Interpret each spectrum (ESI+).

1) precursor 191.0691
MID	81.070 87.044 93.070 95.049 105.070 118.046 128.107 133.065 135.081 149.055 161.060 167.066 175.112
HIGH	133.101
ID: Small ions: 135.081 C9H11O+, 128.107 C7H14NO+, 105.070 C8H9+, 95.049 C6H7O+, 93.070 C7H9+, 87.044 C4H7O2+, 81.070 C6H9+. Formula: undetermined. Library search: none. Eluted at 63 s.

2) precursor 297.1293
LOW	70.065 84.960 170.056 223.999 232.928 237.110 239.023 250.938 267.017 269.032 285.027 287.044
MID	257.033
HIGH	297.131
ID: Reads as inorganic or metal-containing ion. A better scan would help confirm this. (p = 0.62). Eluted at 65 s.

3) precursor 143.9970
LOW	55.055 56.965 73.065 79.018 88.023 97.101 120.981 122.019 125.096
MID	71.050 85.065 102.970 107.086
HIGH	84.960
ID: Likely calcium adduct ion: CaC3H6NO3+. (p = 0.54). Eluted at 66 s.

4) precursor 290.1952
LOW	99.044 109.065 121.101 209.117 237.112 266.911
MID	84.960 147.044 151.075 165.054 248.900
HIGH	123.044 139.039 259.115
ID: Small ions: 99.044 C5H7O2+. Formula: undetermined. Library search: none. Eluted at 78 s.

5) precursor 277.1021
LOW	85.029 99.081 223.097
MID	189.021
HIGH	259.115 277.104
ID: Small ions: 99.081 C6H11O+, 85.029 C4H5O2+. Formula: undetermined. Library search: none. Eluted at 64 s.

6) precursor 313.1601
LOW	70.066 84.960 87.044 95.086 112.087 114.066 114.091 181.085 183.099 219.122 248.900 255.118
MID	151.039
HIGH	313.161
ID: Small ions: 114.066 C4H8N3O+, 112.087 C5H10N3+, 95.086 C7H11+, 87.044 C4H7O2+, 70.066 C4H8N+. Formula: undetermined. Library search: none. Eluted at 68 s.

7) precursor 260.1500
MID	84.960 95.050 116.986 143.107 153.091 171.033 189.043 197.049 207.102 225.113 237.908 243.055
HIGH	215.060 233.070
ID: Tentative composition C12H22NO5+. A better scan would help confirm this. Much of the strong signal is not assigned to this ion. Eluted at 78 s.

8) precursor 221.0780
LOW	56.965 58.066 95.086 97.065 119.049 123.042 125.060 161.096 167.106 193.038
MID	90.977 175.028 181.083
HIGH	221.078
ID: Ion formula C10H14NaO4+; adduct and structure open. This ion alone may not settle the call. Eluted at 73 s.

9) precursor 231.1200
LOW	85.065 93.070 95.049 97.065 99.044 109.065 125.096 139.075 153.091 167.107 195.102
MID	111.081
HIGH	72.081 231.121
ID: Tentative composition C9H20NaO5+. This ion alone may not settle the call. Much of the strong signal is not assigned to this ion. Eluted at 77 s.

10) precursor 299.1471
LOW	70.066 [C4H8N+] 87.044 [C4H7O2+] 89.060 [C4H9O2+] 112.087 [C5H10N3+] 114.092 [C6H12NO+] 133.086 136.062 [C5H6N5+] 187.028 205.039 206.071 239.126 [C9H15N6O2+ (loss of C2H4O2)] 239.148 281.133
HIGH	299.146 [C11H19N6O4+ (precursor)]
ID: Tentative composition C11H19N6O4+. A better scan would help confirm this. (p = 0.70). Eluted at 62 s.

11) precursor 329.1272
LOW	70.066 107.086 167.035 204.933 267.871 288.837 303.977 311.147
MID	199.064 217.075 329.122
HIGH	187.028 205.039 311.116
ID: Small ions: 107.086 C8H11+, 70.066 C4H8N+. Formula: undetermined. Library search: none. Eluted at 63 s.

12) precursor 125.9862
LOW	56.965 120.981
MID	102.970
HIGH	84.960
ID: Likely calcium adduct ion: CaC3H4NO2+. (p = 0.65). Eluted at 72 s.

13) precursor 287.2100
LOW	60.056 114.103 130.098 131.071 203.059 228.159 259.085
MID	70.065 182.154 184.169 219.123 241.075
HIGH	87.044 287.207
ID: Small ions: 87.044 C4H7O2+, 70.065 C4H8N+. Formula: undetermined. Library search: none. Eluted at 73 s.

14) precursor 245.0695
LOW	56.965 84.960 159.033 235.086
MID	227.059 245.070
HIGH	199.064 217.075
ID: Reads as metal adduct ion. (p = 0.85). Eluted at 61 s.

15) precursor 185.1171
LOW	97.065 [C6H9O+ (loss of C4H8O2)] 125.096 149.060 153.055
MID	85.065 [C5H9O+] 102.970 107.086 [C8H11+ (loss of C2H6O3)] 109.065 [C7H9O+ (loss of C3H8O2)] 121.065 [C8H9O+ (loss of C2H8O2)] 125.060 [C7H9O2+ (loss of C3H8O)] 139.076 [C8H11O2+ (loss of C2H6O)] 143.997 167.107 [C10H15O2+ (loss of H2O)]
HIGH	84.960
ID: Ion C10H17O3+, likely [M+H]+ of C10H16O3; structure open. (p = 0.85). Eluted at 69 s.

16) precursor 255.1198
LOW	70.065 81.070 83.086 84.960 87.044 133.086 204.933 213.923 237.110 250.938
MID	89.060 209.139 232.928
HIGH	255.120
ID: Losses from the precursor: H2O to 237.110. Small ions: 89.060 C4H9O2+, 87.044 C4H7O2+, 83.086 C6H11+, 81.070 C6H9+. Formula: undetermined. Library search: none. Eluted at 71 s.

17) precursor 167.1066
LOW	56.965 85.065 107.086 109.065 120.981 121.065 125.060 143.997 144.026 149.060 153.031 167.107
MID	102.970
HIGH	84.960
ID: Ion C10H15O2+, likely [M+H]+ of C10H14O2; structure open. Much of the strong signal is not assigned to this ion. Eluted at 61 s.

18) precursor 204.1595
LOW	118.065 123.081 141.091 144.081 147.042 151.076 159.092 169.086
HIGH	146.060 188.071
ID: Tentative composition C10H22NO3+. A better scan would help confirm this. Much of the strong signal is not assigned to this ion. Eluted at 69 s.

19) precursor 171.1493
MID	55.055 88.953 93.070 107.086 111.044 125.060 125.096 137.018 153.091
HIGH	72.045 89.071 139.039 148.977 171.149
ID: Tentative composition C9H19N2O+. Eluted at 71 s.

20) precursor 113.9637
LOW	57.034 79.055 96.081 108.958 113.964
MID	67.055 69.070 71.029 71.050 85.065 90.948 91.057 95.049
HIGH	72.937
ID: Likely iron adduct ion: FeC2H4NO+. A better scan would help confirm this. (p = 0.95). Eluted at 77 s.

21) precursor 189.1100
LOW	83.086 [C6H11+] 107.086 [C8H11+ (loss of CH6O4)] 111.044 [C6H7O2+ (loss of C3H10O2)] 111.080 [C7H11O+ (loss of C2H6O3)] 147.117
MID	81.070 [C6H9+] 93.070 [C7H9+ (loss of C2H8O4)] 97.101 [C7H13+ (loss of C2H4O4)] 109.065 [C7H9O+ (loss of C2H8O3)] 125.096 127.075 [C7H11O2+ (loss of C2H6O2)] 155.070 [C8H11O3+ (loss of CH6O)]
HIGH	137.060 [C8H9O2+ (loss of CH8O2)] 173.081 [C8H13O4+ (loss of CH4)]
ID: Ion C9H17O4+, likely [M+H]+ of C9H16O4; structure open. (p = 0.75). Eluted at 78 s.

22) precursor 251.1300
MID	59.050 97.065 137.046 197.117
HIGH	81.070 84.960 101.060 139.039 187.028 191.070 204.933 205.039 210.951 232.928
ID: Small ions: 101.060 C5H9O2+, 81.070 C6H9+, 59.050 C3H7O+. Formula: undetermined. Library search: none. Eluted at 69 s.

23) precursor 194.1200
LOW	58.066 [C3H8N+] 81.070 [C6H9+] 87.045 [C4H7O2+] 89.060 93.070 [C7H9+] 105.070 [C8H9+ (loss of C3H7NO2)] 107.049 [C7H7O+ (loss of C4H9NO)] 135.080 [C9H11O+ (loss of C2H5NO)] 136.087 170.973 177.114
MID	133.101 135.044 [C8H7O2+ (loss of C3H9N)]
HIGH	194.118 [C11H16NO2+ (precursor)]
ID: Ion C11H16NO2+, likely [M+H]+ of C11H15NO2; structure open. (p = 0.81). Eluted at 66 s.

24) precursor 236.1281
LOW	70.066 [C4H8N+] 81.070 [C6H9+] 84.960 95.049 [C6H7O+] 97.065 [C6H9O+] 137.060 [C8H9O2+ (loss of C5H9NO)] 155.107 [C9H15O2+ (loss of C4H3NO)] 172.952 195.063 213.044 213.923
MID	87.044 [C4H7O2+] 167.070 [C9H11O3+ (loss of C4H7N)]
HIGH	236.128 [C13H18NO3+ (precursor)]
ID: Ion C13H18NO3+, likely [M+H]+ of C13H17NO3; structure open. (p = 0.71). Eluted at 77 s.

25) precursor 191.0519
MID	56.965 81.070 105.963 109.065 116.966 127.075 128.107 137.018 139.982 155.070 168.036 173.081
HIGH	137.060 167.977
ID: Formula: undetermined. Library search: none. Eluted at 68 s.

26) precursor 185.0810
LOW	125.096 139.075 [C8H11O2+ (loss of CH2O2)] 149.096 153.055 [C8H9O3+ (loss of CH4O)]
MID	85.065 [C5H9O+] 102.970 107.086 [C8H11+ (loss of CH2O4)] 109.065 [C7H9O+ (loss of C2H4O3)] 121.065 [C8H9O+ (loss of CH2O2 + H2O)] 125.060 [C7H9O2+ (loss of C2H4O2)] 143.997 149.060 [C9H9O2+ (loss of 2 H2O)] 167.107
HIGH	84.960
ID: Ion C9H13O4+, likely [M+H]+ of C9H12O4; structure open. (p = 0.74). Eluted at 69 s.

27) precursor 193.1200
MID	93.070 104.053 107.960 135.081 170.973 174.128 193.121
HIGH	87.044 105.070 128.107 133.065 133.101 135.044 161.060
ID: Tentative composition C10H18NaO2+. This ion alone may not settle the call. Eluted at 70 s.

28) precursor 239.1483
LOW	81.070 [C6H9+] 95.049 [C6H7O+] 95.086 [C7H11+] 111.081 [C7H11O+] 123.081 175.027 175.076 179.070 193.086 215.059 221.080 239.149 [C10H23O6+ (precursor)]
MID	133.086
HIGH	89.060 [C4H9O2+]
ID: [M+H]+ of C10H22O6; a weak lead is pentaethylene glycol, OCCOCCOCCOCCOCCO or something close to it. (p = 0.58). Eluted at 71 s.
Ranked candidates for C10H22O6 [M+H]+: pentaethylene glycol, OCCOCCOCCOCCOCCO (0.43) | none of these (0.57)

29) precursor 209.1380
LOW	55.018 [C3H3O+] 99.044 [C5H7O2+] 149.096 151.097 [C6H15O4+ (loss of C3H6O)] 177.055
MID	59.050 [C3H7O+] 84.960 103.076 [C5H11O2+] 109.065 [C7H9O+] 123.081 133.086 151.076 151.112
HIGH	89.060 [C4H9O2+]
ID: [M+H]+ of C9H20O5; a weak lead is COCCOCCOCCOCCO or something close to it. (p = 0.52). Eluted at 68 s.
Ranked candidates for C9H20O5 [M+H]+: COCCOCCOCCOCCO (0.42) | none of these (0.58)

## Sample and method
Sample origin: Homo sapiens
Acquired on: Q Exactive
Method: C18 positive ESI, Q Exactive
Clinical group: healthy
Extract: ethanol-water (9:1)
Material: vagina
Data set: Amerindians UrbanizationGradient
Tags: feces, urine, skin, urban
Repository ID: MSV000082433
